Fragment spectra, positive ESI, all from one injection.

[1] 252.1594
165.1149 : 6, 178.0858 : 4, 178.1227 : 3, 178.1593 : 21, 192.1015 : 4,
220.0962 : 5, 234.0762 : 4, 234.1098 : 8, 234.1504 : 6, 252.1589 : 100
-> Ion formula probably C14H22NO3+. Confidence 0.82. Retention time: 1.8 min.
Peak formulas, by exact mass: 252.1589 = precursor | 234.1504 = C14H20NO2+ loss of H2O | 192.1015 = C11H14NO2+ loss of C3H8O | 178.1593 = C12H20N+ loss of C2H2O3 | 178.1227 = C11H16NO+ loss of C3H6O2 | 178.0858 = C10H12NO2+ loss of C4H10O | 165.1149 = C10H15NO+•

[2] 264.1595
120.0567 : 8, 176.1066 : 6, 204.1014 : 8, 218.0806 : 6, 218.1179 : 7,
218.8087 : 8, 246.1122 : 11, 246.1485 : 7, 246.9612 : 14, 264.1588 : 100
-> Ion C15H22NO3+, likely [M+H]+ of C15H21NO3; structure open. Retention time: 1.8 min.

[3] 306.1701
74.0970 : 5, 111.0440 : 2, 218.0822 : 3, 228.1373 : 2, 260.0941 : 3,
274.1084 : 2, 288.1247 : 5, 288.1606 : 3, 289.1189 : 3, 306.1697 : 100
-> Ion C17H24NO4+, likely [M+H]+ of C17H23NO4; structure open. Retention time: 1.9 min.

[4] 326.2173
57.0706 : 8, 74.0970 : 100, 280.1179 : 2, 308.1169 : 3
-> Low-mass fragments fit 74.0970 C4H12N+. Formula candidates: C14H32NO7+ 0.40. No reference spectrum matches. Retention time: 1.9 min.

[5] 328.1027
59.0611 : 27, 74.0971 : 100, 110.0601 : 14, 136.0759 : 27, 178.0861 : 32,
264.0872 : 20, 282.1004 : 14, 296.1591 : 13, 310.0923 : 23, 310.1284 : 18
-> Ion C14H18NO8+, likely [M+H]+ of C14H17NO8; structure open. Confidence 0.85. Retention time: 1.9 min.
Structure candidates for C14H17NO8 [M+H]+, most likely first: O=C(O)CC(O)C(NC(Cc1ccc(O)cc1)C(=O)O)C(=O)O (in silico) (11%) | Acetaminophen glucuronide, CC(=O)Nc1ccc(OC2OC(C(=O)O)C(O)C(O)C2O)cc1 (6%) | O=C(O)CC(O)(CC(=O)NCCc1ccc(O)c(O)c1)C(=O)O (5%) | not listed (78%)
Peak formulas, by exact mass: 310.0923 = C14H16NO7+ loss of H2O | 264.0872 = C13H14NO5+ loss of CH2O2 + H2O | 178.0861 = C10H12NO2+ loss of C4H6O6 | 136.0759 = C8H10NO+ loss of C6H8O7 | 110.0601 = C6H8NO+ | 74.0971 = C4H12N+

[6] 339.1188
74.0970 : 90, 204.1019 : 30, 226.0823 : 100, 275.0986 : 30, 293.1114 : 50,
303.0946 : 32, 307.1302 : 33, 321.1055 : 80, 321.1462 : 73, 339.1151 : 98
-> Ion formula probably C15H19N2O7+. A better scan would help confirm this. Retention time: 1.9 min.

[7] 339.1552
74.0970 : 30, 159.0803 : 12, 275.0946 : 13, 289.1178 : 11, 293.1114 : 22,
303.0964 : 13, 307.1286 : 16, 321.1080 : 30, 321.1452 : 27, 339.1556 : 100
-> Ion formula probably C16H23N2O6+. Confidence 0.60. Retention time: 1.9 min.
Peak formulas, by exact mass: 339.1556 = precursor | 321.1452 = C16H21N2O5+ loss of H2O | 307.1286 = C15H19N2O5+ loss of CH4O | 159.0803 = C11H11O+ loss of C5H12N2O5 | 74.0970 = C4H12N+

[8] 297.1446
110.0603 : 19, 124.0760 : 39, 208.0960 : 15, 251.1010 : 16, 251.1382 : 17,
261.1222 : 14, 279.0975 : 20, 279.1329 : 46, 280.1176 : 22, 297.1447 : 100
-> Ion formula C14H21N2O5+; adduct and structure open. Confidence 0.98. Retention time: 1.9 min.
Peak formulas, by exact mass: 297.1447 = precursor | 124.0760 = C7H10NO+ loss of C7H11NO4 | 110.0603 = C6H8NO+ loss of C8H13NO4

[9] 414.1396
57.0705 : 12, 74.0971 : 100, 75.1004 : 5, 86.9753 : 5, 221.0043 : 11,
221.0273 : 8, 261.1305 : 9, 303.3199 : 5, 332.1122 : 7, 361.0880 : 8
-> Low-mass fragments fit 74.0971 C4H12N+, 57.0705 C4H9+. No formula scored well. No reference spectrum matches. Retention time: 1.9 min.

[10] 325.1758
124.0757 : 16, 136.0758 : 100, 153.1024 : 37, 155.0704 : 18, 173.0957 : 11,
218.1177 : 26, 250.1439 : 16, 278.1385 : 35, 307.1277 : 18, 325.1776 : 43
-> Ion formula probably C16H25N2O5+. Confidence 0.60. Retention time: 2.0 min.
Peak formulas, by exact mass: 325.1776 = precursor | 278.1385 = C15H20NO4+ loss of CH5NO | 250.1439 = C14H20NO3+ loss of C2H5NO2 | 218.1177 = C13H16NO2+ loss of C3H9NO3 | 173.0957 = C12H13O+ loss of C4H12N2O4 | 155.0704 = C8H11O3+ loss of C8H14N2O2 | 153.1024 = C8H13N2O+ loss of C8H12O4 | 136.0758 = C8H10NO+ loss of C8H15NO4 | 124.0757 = C7H10NO+

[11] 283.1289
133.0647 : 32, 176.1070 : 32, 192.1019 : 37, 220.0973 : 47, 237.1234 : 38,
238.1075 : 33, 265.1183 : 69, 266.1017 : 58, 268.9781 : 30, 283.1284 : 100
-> Ion formula probably C13H19N2O5+. Confidence 0.55. Retention time: 2.0 min.
Peak formulas, by exact mass: 283.1284 = precursor | 265.1183 = C13H17N2O4+ loss of H2O | 238.1075 = C12H16NO4+ loss of CH3NO | 237.1234 = C12H17N2O3+ loss of CH2O2 | 220.0973 = C12H14NO3+ loss of CH5NO2 | 192.1019 = C11H14NO2+ loss of C2H5NO3 | 176.1070 = C11H14NO+ loss of C2H5NO4 | 133.0647 = C9H9O+ loss of C4H10N2O4

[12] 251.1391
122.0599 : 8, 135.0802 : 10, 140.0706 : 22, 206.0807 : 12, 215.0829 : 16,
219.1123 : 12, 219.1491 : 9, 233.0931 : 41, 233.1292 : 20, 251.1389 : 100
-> Ion formula C13H19N2O3+; adduct and structure open. Confidence 0.99. Retention time: 2.0 min.
Peak formulas, by exact mass: 251.1389 = precursor | 233.1292 = C13H17N2O2+ loss of H2O | 206.0807 = C11H12NO3+ loss of C2H7N | 140.0706 = C7H10NO2+ loss of C6H9NO | 135.0802 = C9H11O+ loss of C4H8N2O2 | 122.0599 = C7H8NO+ loss of C6H11NO2

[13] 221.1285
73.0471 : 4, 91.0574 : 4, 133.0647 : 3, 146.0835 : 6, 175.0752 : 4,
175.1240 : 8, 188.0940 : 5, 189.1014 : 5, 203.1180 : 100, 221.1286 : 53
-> Ion C12H17N2O2+, likely [M+H]+ of C12H16N2O2; structure open. Confidence 0.73. Retention time: 2.0 min.
Peak formulas, by exact mass: 221.1286 = precursor | 203.1180 = C12H15N2O+ loss of H2O | 175.1240 = C11H15N2+ loss of CH2O2 | 175.0752 = C11H11O2+ loss of CH6N2

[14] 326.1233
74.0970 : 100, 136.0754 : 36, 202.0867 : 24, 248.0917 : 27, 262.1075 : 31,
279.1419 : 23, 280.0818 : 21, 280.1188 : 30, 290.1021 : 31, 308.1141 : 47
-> [M+H]+ of C15H19NO7; best candidate, uncertain: O=C(O)CCCC(NC(Cc1ccc(O)cc1)C(=O)O)C(=O)O. Confidence 0.50. Retention time: 2.0 min.
Structure candidates for C15H19NO7 [M+H]+, most likely first: O=C(O)CCCC(NC(Cc1ccc(O)cc1)C(=O)O)C(=O)O (50%) | CC(=O)OC(C)C(NC(Cc1ccc(O)cc1)C(=O)O)C(=O)O (12%) | COc1ccc(CC(NC(CCC(=O)O)C(=O)O)C(=O)O)cc1 (in silico) (5%) | not listed (33%)
Peak formulas, by exact mass: 308.1141 = C15H18NO6+ loss of H2O | 290.1021 = C15H16NO5+ loss of 2 H2O | 280.1188 = C14H18NO5+ loss of CH2O2 | 280.0818 = C13H14NO6+ loss of C2H6O | 262.1075 = C14H16NO4+ loss of CH2O2 + H2O | 248.0917 = C13H14NO4+ loss of C2H6O3 | 202.0867 = C12H12NO2+ loss of C3H8O5 | 136.0754 = C8H10NO+ loss of C7H10O6 | 74.0970 = C4H12N+

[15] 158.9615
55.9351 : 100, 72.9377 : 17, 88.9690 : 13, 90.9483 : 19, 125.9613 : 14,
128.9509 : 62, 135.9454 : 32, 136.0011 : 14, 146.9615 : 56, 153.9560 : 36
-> Reads as inorganic or metal-containing ion. Confidence 0.80. Retention time: 2.0 min.

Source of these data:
Source given for the study: environmental samples
Acquired on: Q Exactive
Study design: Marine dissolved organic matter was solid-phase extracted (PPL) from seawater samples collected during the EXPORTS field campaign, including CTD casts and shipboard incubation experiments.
Sample metadata: method: LC-MS/MS positive mode, Q Exactive
Data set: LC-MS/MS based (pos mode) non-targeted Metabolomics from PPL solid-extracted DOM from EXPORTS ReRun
